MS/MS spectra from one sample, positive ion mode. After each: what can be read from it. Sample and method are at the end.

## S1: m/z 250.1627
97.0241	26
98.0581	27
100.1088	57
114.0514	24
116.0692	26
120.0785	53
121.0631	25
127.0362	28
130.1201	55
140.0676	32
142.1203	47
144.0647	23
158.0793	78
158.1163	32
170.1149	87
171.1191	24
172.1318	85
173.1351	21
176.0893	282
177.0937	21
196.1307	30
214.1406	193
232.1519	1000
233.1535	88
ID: Neutral losses: H2O to 232.1519, 2 H2O to 214.1406. Observed at 0.4 min.

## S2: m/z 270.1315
91.0525	64
93.0669	108
103.0517	66
121.0618	1000 "C6H10NaO+ (C5H11NO4 lost)"
122.0661	91
136.0731	161 "C6H11NNaO+ (C5H10O4 lost)"
252.1209	150 "C11H19NNaO4+ (H2O lost)"
253.1248	51
ID: Ion C11H21NNaO5+, likely [M+Na]+ of C11H21NO5; structure open. Class: Fatty Acyls. This ion alone may not settle the call. Observed at 0.4 min.

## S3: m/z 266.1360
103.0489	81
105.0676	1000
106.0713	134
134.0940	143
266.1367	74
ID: Tentative composition C14H20NO4+. This ion alone may not settle the call. Some main peaks are unassigned, so the spectrum may be mixed. Observed at 0.7 min.

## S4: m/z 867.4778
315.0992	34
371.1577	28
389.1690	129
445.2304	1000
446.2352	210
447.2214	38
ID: Tentative composition C40H78NaO14P2+. Observed at 7.5 min.

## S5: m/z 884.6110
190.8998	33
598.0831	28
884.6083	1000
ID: Composition C46H87NNaO13+; not identified further. This ion alone may not settle the call. Observed at 9.6 min.

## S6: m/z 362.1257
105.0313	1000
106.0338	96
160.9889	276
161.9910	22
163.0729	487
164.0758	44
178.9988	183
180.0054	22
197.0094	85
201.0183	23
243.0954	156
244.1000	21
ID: Tentative formulas, best first: C13H25NNaO7S+, score 0.11. Observed at 6.8 min.

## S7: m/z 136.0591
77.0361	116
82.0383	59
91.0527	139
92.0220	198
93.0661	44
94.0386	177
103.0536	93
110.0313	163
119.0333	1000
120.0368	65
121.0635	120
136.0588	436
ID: Neutral losses: NH3 to 119.0333. By mass alone: 82.0383 C3H4N3+. Tentative formulas, best first: C4H10NO4+, score 0.22. Observed at 0.3 min.

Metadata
Organism or sample type: Homo sapiens
MS platform: maXis
Run details: treatment: before probiotic supplement; material: vaginal swab; clinical group: pregnant; method: C18 RP-UHPLC, positive, Bruker maXis Impact
Title: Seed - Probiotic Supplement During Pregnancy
